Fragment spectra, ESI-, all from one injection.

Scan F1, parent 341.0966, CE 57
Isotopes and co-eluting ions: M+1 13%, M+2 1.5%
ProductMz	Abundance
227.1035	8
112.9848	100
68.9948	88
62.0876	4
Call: Tentatively Pyroglutamylvaline, CC(C)C(NC(=O)C1CCC(=O)N1)C(=O)O or a related isomer (C10H16N2O4, [M+CF3COO]-). Likely class: Carboxylic acids and derivatives. This ion alone may not settle the call. Retention 1.9 min.

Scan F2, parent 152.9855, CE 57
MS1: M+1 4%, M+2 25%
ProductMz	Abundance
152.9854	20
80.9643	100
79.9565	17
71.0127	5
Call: [M-H]- of C3H6O5S; best candidate, uncertain: 3-Sulfopropanoic acid, O=C(O)CCS(=O)(=O)O. Likely class: Organic sulfonic acids and derivatives. Retention 1.9 min.
Candidates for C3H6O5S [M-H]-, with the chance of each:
  3-Sulfopropanoic acid, O=C(O)CCS(=O)(=O)O: 58%
  3-hydroxy-2-oxopropane-1-sulfonic acid, O=C(CO)CS(=O)(=O)O: 5%
  not listed: 37%

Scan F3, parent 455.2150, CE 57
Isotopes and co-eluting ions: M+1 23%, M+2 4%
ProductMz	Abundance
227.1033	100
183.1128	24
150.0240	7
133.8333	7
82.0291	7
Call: Assigned ions: 227.1033 C10H15N2O4-, 183.1128 C9H15N2O2-, 82.0291 C4H4NO-. Ion formula probably C20H31N4O8-. Retention 1.9 min.

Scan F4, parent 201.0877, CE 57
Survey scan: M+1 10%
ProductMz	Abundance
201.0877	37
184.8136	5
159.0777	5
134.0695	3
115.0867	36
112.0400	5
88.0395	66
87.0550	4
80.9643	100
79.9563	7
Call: Precursor loses C3H2O3 to 115.0867. Fragments: 159.0777 C6H11N2O3-, 115.0867 C5H11N2O-, 112.0400 C5H6NO2-, 88.0395 C3H6NO2-. Ion formula C8H13N2O4-; adduct and structure open. Likely class: Carboxylic acids and derivatives. Retention 1.9 min.

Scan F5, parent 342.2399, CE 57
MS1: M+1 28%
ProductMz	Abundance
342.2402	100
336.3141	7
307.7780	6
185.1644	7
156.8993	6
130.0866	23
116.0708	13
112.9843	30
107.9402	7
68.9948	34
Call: Fragment formulas: 185.1644 C10H21N2O-, 130.0866 C6H12NO2-, 116.0708 C5H10NO2-. C17H32N3O4-; most likely C17H33N3O4 as [M-H]-. No structure assigned. Retention 2.0 min.

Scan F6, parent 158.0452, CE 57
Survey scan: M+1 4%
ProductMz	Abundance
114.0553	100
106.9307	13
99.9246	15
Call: Precursor loses CO2 to 114.0553. C6H8NO4-; most likely C6H9NO4 as [M-H]-. No structure assigned. Retention 2.0 min.

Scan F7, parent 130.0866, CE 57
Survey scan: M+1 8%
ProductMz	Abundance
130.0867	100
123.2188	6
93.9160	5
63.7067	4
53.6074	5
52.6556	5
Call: Ion formula C6H12NO2-; adduct and structure open. Possibly formed in the source. Retention 2.0 min.

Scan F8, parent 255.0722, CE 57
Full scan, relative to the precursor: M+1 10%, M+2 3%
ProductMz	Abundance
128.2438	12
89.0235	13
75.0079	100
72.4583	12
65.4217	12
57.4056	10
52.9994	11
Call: Precursor loses C6H12O6 to 75.0079. Ion formula C8H15O9-; adduct and structure open. A better scan would help confirm this. Retention 2.0 min.
Candidates, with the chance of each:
  Gluconic acid, O=C(O)C(O)C(O)C(O)C(O)CO as [M+CH3COO]-: 29%
  2,3,4,5,6,7,8-heptahydroxyoctanoic acid, O=C(O)C(O)C(O)C(O)C(O)C(O)C(O)CO as [M-H]-: 5%
  not listed: 66%

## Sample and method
Mass spectrometer: Thermo Q Exactive HF hybrid Orbitrap
Preparation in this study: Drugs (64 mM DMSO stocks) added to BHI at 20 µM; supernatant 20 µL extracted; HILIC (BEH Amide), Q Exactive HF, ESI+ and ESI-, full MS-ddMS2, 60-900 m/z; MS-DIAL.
Run details: material: bacterial growth medium; run type: medium control; dose: 20 µM; medium: Brain Heart Infusion; chromatography: HILIC; ACQUITY UPLC BEH Amide (150 x 2.1mm,1.7um)
Project: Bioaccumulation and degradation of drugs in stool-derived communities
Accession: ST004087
